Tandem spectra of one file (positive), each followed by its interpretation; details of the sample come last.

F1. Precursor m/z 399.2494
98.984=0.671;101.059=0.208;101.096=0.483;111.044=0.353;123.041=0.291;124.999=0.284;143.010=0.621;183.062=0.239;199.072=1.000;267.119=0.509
Likely Tri(butoxyethyl)phosphate, CCCCOCCOP(=O)(OCCOCCCC)OCCOCCCC or a close isomer (C18H39O7P, [M+H]+). Class: Organic phosphoric acids and derivatives. Observed at 5007 s.
Assigned peaks: 199.072 = C6H16O5P+; 143.010 = C2H8O5P+; 124.999 = C2H6O4P+; 111.044 = C6H7O2+; 101.096 = C6H13O+; 101.059 = C5H9O2+; 98.984 = H4O4P+
Ranked candidates for C18H39O7P [M+H]+: Tri(butoxyethyl)phosphate, CCCCOCCOP(=O)(OCCOCCCC)OCCOCCCC, p=39%; other, p=61%

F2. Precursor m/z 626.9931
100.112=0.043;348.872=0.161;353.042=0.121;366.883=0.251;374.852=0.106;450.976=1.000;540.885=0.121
Likely inorganic or metal-containing ion. Observed at 5008 s.

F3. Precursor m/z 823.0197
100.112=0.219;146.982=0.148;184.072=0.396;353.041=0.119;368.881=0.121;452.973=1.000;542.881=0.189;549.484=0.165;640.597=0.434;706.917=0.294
By mass alone: 100.112 C6H14N+. Observed at 4999 s.

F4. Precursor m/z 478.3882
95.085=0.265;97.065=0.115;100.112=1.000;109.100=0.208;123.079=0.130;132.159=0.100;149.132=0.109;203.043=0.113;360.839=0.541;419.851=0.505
By mass alone: 149.132 C11H17+, 109.100 C8H13+, 100.112 C6H14N+, 97.065 C6H9O+, 95.085 C7H11+. Observed at 5021 s.

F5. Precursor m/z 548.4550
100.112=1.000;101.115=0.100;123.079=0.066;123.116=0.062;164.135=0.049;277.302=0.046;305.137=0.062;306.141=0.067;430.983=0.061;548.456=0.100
By mass alone: 123.116 C9H15+, 100.112 C6H14N+. Ranked ion formulas (unconfirmed): C36H58N3O+ (score 0.10, explains 35%). Observed at 5022 s.

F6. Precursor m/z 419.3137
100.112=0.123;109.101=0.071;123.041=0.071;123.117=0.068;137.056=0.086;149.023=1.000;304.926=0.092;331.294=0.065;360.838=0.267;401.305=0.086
Tentative composition C26H43O4+. Class: Benzene and substituted derivatives. Observed at 4988 s.
Assigned peaks: 401.305 = C26H41O3+ loss of H2O; 149.023 = C8H5O3+; 123.117 = C9H15+; 109.101 = C8H13+

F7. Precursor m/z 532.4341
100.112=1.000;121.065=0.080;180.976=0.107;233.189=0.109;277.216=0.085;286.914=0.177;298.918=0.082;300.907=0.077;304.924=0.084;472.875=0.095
Tentative composition C33H58NO4+. A better scan would help confirm this. Observed at 4982 s.
Assigned peaks: 277.216 = C18H29O2+; 233.189 = C16H25O+; 121.065 = C8H9O+; 100.112 = C6H14N+

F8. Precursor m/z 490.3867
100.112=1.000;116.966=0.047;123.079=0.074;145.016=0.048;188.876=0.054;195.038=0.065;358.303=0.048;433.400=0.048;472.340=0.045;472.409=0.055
Tentative composition C30H52NO4+. A better scan would help confirm this. Observed at 5122 s.
Assigned peaks: 100.112 = C6H14N+

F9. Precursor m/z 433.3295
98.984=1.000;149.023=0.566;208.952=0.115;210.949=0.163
Tentative composition C27H45O4+. Some main peaks are unassigned, so the spectrum may be mixed. Observed at 4950 s.

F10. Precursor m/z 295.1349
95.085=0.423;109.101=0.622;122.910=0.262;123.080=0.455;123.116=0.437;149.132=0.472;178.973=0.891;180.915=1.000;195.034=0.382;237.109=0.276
By mass alone: 149.132 C11H17+, 123.116 C9H15+, 123.080 C8H11O+, 109.101 C8H13+, 95.085 C7H11+. Observed at 5013 s.

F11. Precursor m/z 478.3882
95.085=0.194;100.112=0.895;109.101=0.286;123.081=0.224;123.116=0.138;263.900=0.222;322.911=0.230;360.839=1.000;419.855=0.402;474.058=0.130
By mass alone: 123.116 C9H15+, 109.101 C8H13+, 100.112 C6H14N+, 95.085 C7H11+. Observed at 5082 s.

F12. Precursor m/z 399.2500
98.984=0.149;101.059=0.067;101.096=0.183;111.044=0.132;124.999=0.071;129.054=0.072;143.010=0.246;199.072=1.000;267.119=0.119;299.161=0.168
Likely Tri(butoxyethyl)phosphate, CCCCOCCOP(=O)(OCCOCCCC)OCCOCCCC or a close isomer (C18H39O7P, [M+H]+). Class: Organic phosphoric acids and derivatives. Observed at 4944 s.
Assigned peaks: 299.161 = C12H28O6P+; 199.072 = C6H16O5P+; 143.010 = C2H8O5P+; 129.054 = C6H9O3+; 124.999 = C2H6O4P+; 111.044 = C6H7O2+; 101.096 = C6H13O+; 101.059 = C5H9O2+; 98.984 = H4O4P+
Ranked candidates for C18H39O7P [M+H]+: Tri(butoxyethyl)phosphate, CCCCOCCOP(=O)(OCCOCCCC)OCCOCCCC, p=44%; other, p=56%

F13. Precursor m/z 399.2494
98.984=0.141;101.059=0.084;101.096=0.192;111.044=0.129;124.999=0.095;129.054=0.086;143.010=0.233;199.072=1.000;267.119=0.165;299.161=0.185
Likely Tri(butoxyethyl)phosphate, CCCCOCCOP(=O)(OCCOCCCC)OCCOCCCC or a close isomer (C18H39O7P, [M+H]+). Class: Organic phosphoric acids and derivatives. Observed at 5130 s.
Assigned peaks: 299.161 = C12H28O6P+; 199.072 = C6H16O5P+; 143.010 = C2H8O5P+; 129.054 = C6H9O3+; 124.999 = C2H6O4P+; 111.044 = C6H7O2+; 101.096 = C6H13O+; 101.059 = C5H9O2+; 98.984 = H4O4P+
Ranked candidates for C18H39O7P [M+H]+: Tri(butoxyethyl)phosphate, CCCCOCCOP(=O)(OCCOCCCC)OCCOCCCC, p=44%; other, p=56%

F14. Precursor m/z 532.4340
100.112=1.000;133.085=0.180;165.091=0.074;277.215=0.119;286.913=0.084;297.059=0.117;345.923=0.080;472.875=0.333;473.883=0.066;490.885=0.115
Tentative composition C33H58NO4+. A better scan would help confirm this. Observed at 5041 s.
Assigned peaks: 277.215 = C18H29O2+; 165.091 = C10H13O2+; 100.112 = C6H14N+

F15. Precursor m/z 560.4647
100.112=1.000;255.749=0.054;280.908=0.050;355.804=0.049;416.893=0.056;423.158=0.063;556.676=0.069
Tentative composition C35H62NO4+. Observed at 4958 s.
Assigned peaks: 100.112 = C6H14N+

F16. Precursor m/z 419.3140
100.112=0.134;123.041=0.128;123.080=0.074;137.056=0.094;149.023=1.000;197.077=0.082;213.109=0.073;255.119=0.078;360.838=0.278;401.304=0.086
[M+H]+ of C26H42O4; a weak lead is Diisononyl phthalate, CC(C)CCCCCCOC(=O)c1ccccc1C(=O)OCCCCCCC(C)C or something close to it. Observed at 5111 s.
Assigned peaks: 401.304 = C26H41O3+ loss of H2O; 149.023 = C8H5O3+; 123.080 = C8H11O+
Ranked candidates for C26H42O4 [M+H]+: Diisononyl phthalate, CC(C)CCCCCCOC(=O)c1ccccc1C(=O)OCCCCCCC(C)C, p=50%; other, p=50%

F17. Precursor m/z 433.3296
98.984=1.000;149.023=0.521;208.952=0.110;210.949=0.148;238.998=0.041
Tentative composition C27H45O4+. Some main peaks are unassigned, so the spectrum may be mixed. Observed at 5134 s.

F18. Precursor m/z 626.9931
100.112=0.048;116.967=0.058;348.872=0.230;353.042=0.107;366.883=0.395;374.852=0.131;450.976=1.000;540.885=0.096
Likely inorganic or metal-containing ion. Observed at 5120 s.

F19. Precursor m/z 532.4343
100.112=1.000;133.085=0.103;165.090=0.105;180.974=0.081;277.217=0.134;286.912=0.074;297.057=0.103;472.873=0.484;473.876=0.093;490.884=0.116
By mass alone: 100.112 C6H14N+. Observed at 5128 s.

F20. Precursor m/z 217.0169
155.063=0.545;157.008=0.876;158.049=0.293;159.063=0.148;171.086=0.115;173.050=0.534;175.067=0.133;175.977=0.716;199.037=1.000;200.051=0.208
Unknown. Observed at 5059 s.

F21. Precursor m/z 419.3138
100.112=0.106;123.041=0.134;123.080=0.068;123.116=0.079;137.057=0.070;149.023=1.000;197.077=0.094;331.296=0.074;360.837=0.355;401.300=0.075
[M+H]+ of C26H42O4; a weak lead is Diisononyl phthalate, CC(C)CCCCCCOC(=O)c1ccccc1C(=O)OCCCCCCC(C)C or something close to it. Observed at 5050 s.
Assigned peaks: 149.023 = C8H5O3+; 123.116 = C9H15+; 123.080 = C8H11O+
Ranked candidates for C26H42O4 [M+H]+: Diisononyl phthalate, CC(C)CCCCCCOC(=O)c1ccccc1C(=O)OCCCCCCC(C)C, p=50%; other, p=50%

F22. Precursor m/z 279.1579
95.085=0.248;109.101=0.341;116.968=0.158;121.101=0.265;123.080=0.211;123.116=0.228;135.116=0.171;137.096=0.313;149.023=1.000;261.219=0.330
Ion C16H23O4+, likely [M+H]+ of C16H22O4; structure open. Class: Benzene and substituted derivatives. Observed at 4972 s.
Assigned peaks: 149.023 = C8H5O3+; 137.096 = C9H13O+; 135.116 = C10H15+; 123.116 = C9H15+; 123.080 = C8H11O+; 121.101 = C9H13+; 109.101 = C8H13+; 95.085 = C7H11+
Ranked candidates for C16H22O4 [M+H]+: Dibutyl phthalate, CCCCOC(=O)c1ccccc1C(=O)OCCCC, p=20%; Diisobutyl phthalate, CC(C)COC(=O)c1ccccc1C(=O)OCC(C)C, p=9%; MEHP, CCCCC(CC)COC(=O)c1ccccc1C(=O)O, p=6%; Octyl hydrogen phthalate, CCCCCCCCOC(=O)c1ccccc1C(=O)O, p=4%; other, p=61%

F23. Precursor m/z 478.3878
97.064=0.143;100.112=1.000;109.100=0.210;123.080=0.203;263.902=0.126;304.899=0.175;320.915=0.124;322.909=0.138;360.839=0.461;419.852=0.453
By mass alone: 123.080 C8H11O+, 109.100 C8H13+, 100.112 C6H14N+. Observed at 4946 s.

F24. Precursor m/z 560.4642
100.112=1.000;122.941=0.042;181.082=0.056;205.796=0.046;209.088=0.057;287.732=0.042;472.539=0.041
Tentative composition C35H62NO4+. Observed at 5019 s.
Assigned peaks: 100.112 = C6H14N+

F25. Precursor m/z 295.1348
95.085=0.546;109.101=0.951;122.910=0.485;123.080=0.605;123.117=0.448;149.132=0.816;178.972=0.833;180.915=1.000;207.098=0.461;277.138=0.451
By mass alone: 149.132 C11H17+, 123.117 C9H15+, 123.080 C8H11O+, 109.101 C8H13+, 95.085 C7H11+. Observed at 5074 s.

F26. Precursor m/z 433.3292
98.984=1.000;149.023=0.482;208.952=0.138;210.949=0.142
Tentative composition C27H45O4+. Some main peaks are unassigned, so the spectrum may be mixed. Observed at 5073 s.

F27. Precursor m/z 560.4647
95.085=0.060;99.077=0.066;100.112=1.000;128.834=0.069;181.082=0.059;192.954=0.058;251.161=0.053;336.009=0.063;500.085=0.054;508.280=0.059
Tentative composition C35H62NO4+. Observed at 5079 s.
Assigned peaks: 100.112 = C6H14N+; 95.085 = C7H11+

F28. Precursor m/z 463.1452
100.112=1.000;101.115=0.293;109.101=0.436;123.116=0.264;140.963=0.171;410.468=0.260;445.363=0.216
By mass alone: 109.101 C8H13+, 100.112 C6H14N+. Ranked ion formulas (unconfirmed): C18H28N2O10P+ (score 0.09, explains 40%). Observed at 5067 s.

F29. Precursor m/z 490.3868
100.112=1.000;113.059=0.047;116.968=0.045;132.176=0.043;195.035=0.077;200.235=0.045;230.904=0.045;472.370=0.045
Tentative composition C30H52NO4+. A better scan would help confirm this. Observed at 4996 s.
Assigned peaks: 113.059 = C6H9O2+; 100.112 = C6H14N+

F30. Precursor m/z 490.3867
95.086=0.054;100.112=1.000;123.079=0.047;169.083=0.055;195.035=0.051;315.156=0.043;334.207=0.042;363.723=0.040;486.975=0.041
Composition C30H52NO4+; not identified further. A better scan would help confirm this. Observed at 5059 s.
Assigned peaks: 123.079 = C8H11O+; 100.112 = C6H14N+; 95.086 = C7H11+

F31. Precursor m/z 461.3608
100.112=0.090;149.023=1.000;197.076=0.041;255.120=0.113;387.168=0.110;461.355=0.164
Ion C29H49O4+, likely [M+H]+ of C29H48O4; structure open. Class: Benzene and substituted derivatives. Observed at 5041 s.
Assigned peaks: 149.023 = C8H5O3+
Ranked candidates for C29H48O4 [M+H]+: 1-O-decyl 2-O-undecyl benzene-1,2-dicarboxylate, CCCCCCCCCCCOC(=O)c1ccccc1C(=O)OCCCCCCCCCC, p=16%; 2-henicosoxycarbonylbenzoic acid, CCCCCCCCCCCCCCCCCCCCCOC(=O)c1ccccc1C(=O)O, p=10%; 2-O-heptan-2-yl 1-O-tetradecyl benzene-1,2-dicarboxylate, CCCCCCCCCCCCCCOC(=O)c1ccccc1C(=O)OC(C)CCCCC, p=3%; other, p=71%

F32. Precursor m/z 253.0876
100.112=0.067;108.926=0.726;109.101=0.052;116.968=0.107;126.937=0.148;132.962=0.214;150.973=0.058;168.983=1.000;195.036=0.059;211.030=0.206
By mass alone: 109.101 C8H13+. Observed at 4991 s.

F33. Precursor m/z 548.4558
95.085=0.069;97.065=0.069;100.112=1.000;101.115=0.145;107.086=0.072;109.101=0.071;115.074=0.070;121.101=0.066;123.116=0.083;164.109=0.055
By mass alone: 123.116 C9H15+, 121.101 C9H13+, 109.101 C8H13+, 100.112 C6H14N+, 97.065 C6H9O+, 95.085 C7H11+. Observed at 4960 s.

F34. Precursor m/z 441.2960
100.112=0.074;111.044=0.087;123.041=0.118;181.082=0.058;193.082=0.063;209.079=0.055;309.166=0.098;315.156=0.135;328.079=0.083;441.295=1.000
By mass alone: 111.044 C6H7O2+, 100.112 C6H14N+. Observed at 5068 s.

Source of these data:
Sample origin: Mus musculus
Mass spectrometer: LTQ Orbitrap Velos Pro
Study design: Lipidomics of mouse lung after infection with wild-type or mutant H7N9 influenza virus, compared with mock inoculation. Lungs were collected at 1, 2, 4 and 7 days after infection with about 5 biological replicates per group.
This injection: treatment: mock inoculation (PBS); method: lipidomics LC-MS/MS positive mode, LTQ Orbitrap Velos Pro; material: lung; time: 7 days
Dataset: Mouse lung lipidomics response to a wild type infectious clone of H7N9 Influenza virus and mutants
